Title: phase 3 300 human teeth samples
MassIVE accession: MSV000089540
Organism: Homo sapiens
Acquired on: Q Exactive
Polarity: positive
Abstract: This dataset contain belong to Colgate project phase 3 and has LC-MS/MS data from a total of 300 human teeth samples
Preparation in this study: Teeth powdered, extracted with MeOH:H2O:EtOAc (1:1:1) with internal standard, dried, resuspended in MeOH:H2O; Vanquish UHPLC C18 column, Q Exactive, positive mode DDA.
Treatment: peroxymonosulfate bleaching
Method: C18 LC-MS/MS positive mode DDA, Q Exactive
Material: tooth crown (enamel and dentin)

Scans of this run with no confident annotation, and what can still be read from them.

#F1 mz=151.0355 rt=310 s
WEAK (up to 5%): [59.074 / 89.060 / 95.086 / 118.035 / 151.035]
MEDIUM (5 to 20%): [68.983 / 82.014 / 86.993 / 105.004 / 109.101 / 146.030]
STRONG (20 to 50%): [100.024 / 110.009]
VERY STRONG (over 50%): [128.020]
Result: Reads as magnesium adduct ion (MgC5H7N2O2+).

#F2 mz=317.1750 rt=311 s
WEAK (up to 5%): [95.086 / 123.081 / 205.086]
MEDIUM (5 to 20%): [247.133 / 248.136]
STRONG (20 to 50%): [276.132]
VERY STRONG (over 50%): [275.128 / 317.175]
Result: Ion C19H25O4+, likely [M+H]+ of C19H24O4; structure open.
Peaks: 95.086 C7H11+; 205.086 C12H13O3+; 247.133 C15H19O3+ (C4H6O lost); 275.128 C16H19O4+ (C3H6 lost); 317.175 C19H25O4+ (precursor)

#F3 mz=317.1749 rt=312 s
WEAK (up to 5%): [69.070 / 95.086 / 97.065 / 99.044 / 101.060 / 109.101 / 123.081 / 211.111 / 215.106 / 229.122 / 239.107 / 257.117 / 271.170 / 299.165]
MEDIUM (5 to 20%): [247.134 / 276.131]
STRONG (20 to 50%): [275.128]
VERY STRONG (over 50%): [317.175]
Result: Ion C19H25O4+, likely [M+H]+ of C19H24O4; structure open.
Peaks: 69.070 C5H9+; 95.086 C7H11+; 97.065 C6H9O+; 99.044 C5H7O2+; 101.060 C5H9O2+; 109.101 C8H13+; 211.111 C15H15O+; 215.106 C14H15O2+; 229.122 C15H17O2+ (C4H8O2 lost); 239.107 C16H15O2+ (C3H10O2 lost); 247.134 C15H19O3+ (C4H6O lost); 257.117 C16H17O3+ (C3H8O lost); 271.170 C18H23O2+ (CH2O2 lost); 275.128 C16H19O4+ (C3H6 lost); 299.165 C19H23O3+ (H2O lost); 317.175 C19H25O4+ (precursor)

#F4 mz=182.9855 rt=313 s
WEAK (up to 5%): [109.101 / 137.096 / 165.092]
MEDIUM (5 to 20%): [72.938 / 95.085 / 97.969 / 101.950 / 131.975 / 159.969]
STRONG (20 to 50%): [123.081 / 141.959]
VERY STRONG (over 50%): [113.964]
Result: Likely inorganic or metal-containing ion.

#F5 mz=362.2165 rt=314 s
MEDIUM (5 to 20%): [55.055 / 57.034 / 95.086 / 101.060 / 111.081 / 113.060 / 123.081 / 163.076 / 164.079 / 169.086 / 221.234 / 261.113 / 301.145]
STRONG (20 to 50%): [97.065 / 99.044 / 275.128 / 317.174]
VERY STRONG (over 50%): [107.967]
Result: Ion formula C17H32NO7+; adduct and structure open. A better scan would help confirm this. Much of the strong signal is not assigned to this ion.

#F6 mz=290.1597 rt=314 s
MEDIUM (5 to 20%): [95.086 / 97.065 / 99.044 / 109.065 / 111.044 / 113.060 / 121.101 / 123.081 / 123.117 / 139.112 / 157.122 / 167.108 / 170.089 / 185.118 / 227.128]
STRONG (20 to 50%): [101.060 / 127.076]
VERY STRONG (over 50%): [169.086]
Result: Ion C13H24NO6+, likely [M+NH4]+ of C13H20O6; structure open.
Peaks: 95.086 C7H11+; 97.065 C6H9O+; 99.044 C5H7O2+; 101.060 C5H9O2+; 109.065 C7H9O+; 111.044 C6H7O2+; 113.060 C6H9O2+; 121.101 C9H13+; 123.117 C9H15+; 127.076 C7H11O2+; 139.112 C9H15O+; 157.122 C9H17O2+; 167.108 C10H15O2+; 169.086 C9H13O3+; 185.118 C10H17O3+; 227.128 C12H19O4+ (CH5NO2 lost)
Candidates for C13H20O6 [M+NH4]+, with the chance of each: 6,8-dioxotridecanedioic acid, O=C(O)CCCCC(=O)CC(=O)CCCCC(=O)O, p=5%; CCC1CC(=O)OC(C)CC(=O)OC(C)CC(=O)O1, p=3%; CC(C)(CC(=O)CC(=O)CC(C)(C)C(=O)O)C(=O)O (in silico), p=3%; other, p=89%

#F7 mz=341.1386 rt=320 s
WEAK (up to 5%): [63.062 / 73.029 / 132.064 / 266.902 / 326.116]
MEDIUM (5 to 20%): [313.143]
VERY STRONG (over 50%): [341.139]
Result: Tentative composition C20H21O5+.
Peaks: 73.029 C3H5O2+; 313.143 C19H21O4+ (CO lost); 341.139 C20H21O5+ (precursor)

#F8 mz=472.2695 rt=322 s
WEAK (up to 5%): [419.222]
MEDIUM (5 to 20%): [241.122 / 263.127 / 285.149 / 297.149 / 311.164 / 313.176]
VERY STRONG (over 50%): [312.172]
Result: Ion C27H38NO6+, likely [M+NH4]+ of C27H34O6; structure open.
Peaks: 241.122 C16H17O2+; 285.149 C18H21O3+; 297.149 C19H21O3+; 311.164 C20H23O3+; 312.172 C20H24O3+•; 419.222 C27H31O4+ (2 H2O + NH3 lost)
